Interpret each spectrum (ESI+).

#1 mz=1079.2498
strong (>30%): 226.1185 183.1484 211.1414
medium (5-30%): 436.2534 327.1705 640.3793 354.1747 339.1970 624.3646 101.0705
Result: Small ions: 101.0705 C4H9N2O+. Eluted at 5.1 min.

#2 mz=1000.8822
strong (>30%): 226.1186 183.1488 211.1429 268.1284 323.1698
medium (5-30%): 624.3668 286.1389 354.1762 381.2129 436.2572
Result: Not annotated. Eluted at 5.2 min.

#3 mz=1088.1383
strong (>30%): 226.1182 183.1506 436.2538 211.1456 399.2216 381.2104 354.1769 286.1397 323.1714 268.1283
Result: No confident match or formula. Eluted at 5.4 min.

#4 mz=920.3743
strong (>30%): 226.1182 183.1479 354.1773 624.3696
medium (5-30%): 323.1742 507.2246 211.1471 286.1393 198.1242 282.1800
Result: Not annotated. Eluted at 5.4 min.

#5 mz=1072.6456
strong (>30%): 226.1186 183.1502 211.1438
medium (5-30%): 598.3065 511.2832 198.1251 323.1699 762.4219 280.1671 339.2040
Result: Unassigned. Eluted at 5.5 min.

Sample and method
Organism: Homo sapiens
Mass spectrometer: maXis
Extract: methanol-water (4:1)
Clinical group: healthy
Method: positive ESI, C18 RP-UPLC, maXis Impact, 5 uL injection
Material: breast milk
MassIVE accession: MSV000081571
